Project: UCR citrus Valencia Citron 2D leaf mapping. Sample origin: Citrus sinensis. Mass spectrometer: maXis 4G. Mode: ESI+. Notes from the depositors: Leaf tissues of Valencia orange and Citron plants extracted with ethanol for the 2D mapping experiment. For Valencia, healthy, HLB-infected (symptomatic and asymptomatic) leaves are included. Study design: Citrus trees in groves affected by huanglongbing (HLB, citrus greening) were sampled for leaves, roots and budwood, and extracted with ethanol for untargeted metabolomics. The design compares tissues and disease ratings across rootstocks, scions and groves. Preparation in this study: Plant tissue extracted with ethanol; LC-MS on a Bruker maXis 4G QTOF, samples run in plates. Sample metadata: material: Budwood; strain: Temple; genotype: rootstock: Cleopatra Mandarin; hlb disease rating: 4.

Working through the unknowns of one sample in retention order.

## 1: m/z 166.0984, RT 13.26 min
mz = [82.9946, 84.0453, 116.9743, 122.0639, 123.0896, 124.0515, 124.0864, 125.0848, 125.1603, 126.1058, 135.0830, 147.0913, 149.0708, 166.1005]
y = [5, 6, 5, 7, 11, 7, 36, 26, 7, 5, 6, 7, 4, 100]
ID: Precursor loses C3H6 to 124.0515. Small ions: 84.0453 C4H6NO+. Often a marker: 84.0453 (glutamate or glutamine fragment); isomers are possible.

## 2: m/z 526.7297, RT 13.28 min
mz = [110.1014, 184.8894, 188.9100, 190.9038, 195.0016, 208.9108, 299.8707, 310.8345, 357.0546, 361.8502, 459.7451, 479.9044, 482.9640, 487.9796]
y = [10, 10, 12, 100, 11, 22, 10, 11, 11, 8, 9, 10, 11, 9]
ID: Likely inorganic or metal-containing ion. (p = 0.65)

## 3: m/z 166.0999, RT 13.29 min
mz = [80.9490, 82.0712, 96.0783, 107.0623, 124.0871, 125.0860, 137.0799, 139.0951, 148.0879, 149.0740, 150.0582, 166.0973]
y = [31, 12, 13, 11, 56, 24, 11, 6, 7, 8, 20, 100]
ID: Precursor loses NH3 to 149.0740.

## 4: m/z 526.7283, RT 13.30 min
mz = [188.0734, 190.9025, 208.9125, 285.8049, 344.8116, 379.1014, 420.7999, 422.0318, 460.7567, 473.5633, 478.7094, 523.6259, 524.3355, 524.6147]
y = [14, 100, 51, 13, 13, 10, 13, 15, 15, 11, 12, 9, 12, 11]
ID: Likely inorganic or metal-containing ion. (p = 0.65)

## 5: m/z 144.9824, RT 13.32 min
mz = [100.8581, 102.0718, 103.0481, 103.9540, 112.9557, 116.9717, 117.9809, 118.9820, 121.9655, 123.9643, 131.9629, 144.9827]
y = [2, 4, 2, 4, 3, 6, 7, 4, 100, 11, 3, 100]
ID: Likely inorganic or metal-containing ion. (p = 0.80)

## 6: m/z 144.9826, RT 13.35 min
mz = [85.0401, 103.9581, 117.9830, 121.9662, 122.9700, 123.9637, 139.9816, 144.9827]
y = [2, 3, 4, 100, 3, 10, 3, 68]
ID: Likely inorganic or metal-containing ion. (p = 0.80)

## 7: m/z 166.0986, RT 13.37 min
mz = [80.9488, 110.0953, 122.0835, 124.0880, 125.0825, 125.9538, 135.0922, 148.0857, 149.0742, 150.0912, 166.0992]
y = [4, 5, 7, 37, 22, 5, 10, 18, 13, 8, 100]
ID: Ion formula probably C8H12N3O+. A better scan would help confirm this.

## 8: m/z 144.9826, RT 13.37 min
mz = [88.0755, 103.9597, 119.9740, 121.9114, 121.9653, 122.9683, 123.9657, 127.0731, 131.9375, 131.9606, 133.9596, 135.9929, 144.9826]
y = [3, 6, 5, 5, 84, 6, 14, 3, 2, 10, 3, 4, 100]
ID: Likely inorganic or metal-containing ion. (p = 0.80)

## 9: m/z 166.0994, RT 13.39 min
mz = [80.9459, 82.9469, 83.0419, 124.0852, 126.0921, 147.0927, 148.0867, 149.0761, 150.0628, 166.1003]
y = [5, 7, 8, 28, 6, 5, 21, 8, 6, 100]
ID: No annotation.

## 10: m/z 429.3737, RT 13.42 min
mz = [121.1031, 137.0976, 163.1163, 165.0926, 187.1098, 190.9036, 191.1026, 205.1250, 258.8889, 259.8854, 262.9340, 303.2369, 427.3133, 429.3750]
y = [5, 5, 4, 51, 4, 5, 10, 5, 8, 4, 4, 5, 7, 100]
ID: Composition C29H49O2+; not identified further.

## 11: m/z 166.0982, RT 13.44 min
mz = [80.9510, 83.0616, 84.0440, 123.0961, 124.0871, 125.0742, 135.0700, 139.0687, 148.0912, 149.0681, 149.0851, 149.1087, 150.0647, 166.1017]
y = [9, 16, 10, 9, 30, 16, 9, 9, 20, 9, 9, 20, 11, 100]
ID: Precursor loses C2H2O to 124.0871. Small ions: 124.0871 C6H10N3+, 84.0440 C4H6NO+. Often a marker: 84.0440 (glutamate or glutamine fragment); isomers are possible.

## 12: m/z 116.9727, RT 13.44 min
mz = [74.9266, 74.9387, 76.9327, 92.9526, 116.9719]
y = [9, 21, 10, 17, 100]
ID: Likely inorganic or metal-containing ion. (p = 0.65)

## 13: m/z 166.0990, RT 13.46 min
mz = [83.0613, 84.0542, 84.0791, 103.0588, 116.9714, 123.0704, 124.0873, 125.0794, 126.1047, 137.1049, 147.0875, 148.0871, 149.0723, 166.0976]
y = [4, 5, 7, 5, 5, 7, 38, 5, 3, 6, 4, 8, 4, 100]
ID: Precursor loses NH3 to 149.0723. Small ions: 148.0871 C8H10N3+, 124.0873 C6H10N3+, 83.0613 C4H7N2+.

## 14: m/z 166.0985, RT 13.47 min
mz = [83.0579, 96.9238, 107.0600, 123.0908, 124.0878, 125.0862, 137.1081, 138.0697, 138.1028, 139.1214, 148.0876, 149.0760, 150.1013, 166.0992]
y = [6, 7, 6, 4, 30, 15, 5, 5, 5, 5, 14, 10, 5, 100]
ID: Composition C8H12N3O+; not identified further. A better scan would help confirm this.

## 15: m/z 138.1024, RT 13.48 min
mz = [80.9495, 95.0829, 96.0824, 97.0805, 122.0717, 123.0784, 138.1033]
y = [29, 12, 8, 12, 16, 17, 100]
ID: Ion formula probably C7H12N3+. A better scan would help confirm this.

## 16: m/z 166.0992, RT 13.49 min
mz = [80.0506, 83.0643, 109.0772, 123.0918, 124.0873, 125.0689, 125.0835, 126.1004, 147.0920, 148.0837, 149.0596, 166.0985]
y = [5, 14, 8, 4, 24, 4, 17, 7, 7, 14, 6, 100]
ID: Small ions: 124.0873 C6H10N3+, 123.0918 C7H11N2+.

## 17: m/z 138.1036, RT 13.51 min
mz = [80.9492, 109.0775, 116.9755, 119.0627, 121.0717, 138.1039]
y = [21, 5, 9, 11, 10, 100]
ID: Ion formula probably C7H12N3+.

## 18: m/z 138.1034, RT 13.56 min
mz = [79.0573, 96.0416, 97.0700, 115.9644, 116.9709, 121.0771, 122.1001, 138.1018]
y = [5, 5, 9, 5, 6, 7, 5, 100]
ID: Ion formula probably C7H12N3+. A better scan would help confirm this.

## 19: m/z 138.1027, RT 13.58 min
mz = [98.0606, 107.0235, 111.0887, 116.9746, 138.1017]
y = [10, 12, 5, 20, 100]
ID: Likely formula C7H11N3 ([M+H]+, ion C7H12N3+).

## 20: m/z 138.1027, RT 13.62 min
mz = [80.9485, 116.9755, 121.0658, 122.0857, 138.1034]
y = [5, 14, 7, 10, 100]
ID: Likely formula C7H11N3 ([M+H]+, ion C7H12N3+).

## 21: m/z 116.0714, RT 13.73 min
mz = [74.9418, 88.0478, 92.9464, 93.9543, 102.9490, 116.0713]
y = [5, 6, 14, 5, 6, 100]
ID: Ion formula probably C5H10NO2+. A better scan would help confirm this.

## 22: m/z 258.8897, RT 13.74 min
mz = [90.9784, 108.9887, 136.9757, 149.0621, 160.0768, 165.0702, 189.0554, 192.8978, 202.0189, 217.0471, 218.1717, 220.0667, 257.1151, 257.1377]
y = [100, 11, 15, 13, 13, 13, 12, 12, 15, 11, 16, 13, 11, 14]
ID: Likely inorganic or metal-containing ion. A better scan would help confirm this. (p = 0.78)

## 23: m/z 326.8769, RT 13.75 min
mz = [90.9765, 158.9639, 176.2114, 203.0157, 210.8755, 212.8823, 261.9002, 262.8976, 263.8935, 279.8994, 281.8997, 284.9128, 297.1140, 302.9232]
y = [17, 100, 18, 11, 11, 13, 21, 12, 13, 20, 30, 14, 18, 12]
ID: Likely inorganic or metal-containing ion. (p = 0.65)

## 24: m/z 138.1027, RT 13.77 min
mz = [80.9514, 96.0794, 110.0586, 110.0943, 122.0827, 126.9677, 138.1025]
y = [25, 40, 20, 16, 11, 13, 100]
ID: Ion formula probably C7H12N3+.

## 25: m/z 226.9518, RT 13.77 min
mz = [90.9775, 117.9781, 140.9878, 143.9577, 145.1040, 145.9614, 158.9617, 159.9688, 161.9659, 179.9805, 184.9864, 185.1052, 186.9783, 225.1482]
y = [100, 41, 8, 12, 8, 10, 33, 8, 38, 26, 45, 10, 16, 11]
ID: Likely inorganic or metal-containing ion. A better scan would help confirm this. (p = 0.78)

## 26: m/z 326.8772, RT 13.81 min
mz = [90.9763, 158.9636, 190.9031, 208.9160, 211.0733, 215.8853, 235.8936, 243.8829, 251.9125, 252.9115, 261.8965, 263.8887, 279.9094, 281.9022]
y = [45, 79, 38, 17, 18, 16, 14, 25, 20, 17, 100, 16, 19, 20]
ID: Likely inorganic or metal-containing ion. (p = 0.65)

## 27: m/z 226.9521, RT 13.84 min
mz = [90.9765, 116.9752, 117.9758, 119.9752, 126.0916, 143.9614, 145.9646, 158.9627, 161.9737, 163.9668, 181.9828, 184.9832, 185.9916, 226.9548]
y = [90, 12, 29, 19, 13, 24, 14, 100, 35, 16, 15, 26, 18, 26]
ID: Likely inorganic or metal-containing ion. A better scan would help confirm this. (p = 0.78)

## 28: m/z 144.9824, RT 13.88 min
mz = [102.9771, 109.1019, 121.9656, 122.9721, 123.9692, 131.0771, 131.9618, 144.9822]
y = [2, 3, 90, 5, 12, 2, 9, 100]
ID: Likely inorganic or metal-containing ion. (p = 0.80)

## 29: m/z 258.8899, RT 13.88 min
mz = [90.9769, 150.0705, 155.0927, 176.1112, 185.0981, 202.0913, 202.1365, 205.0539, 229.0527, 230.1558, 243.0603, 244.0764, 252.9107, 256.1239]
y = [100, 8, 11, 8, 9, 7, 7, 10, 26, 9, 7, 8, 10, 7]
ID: Likely inorganic or metal-containing ion. A better scan would help confirm this. (p = 0.78)
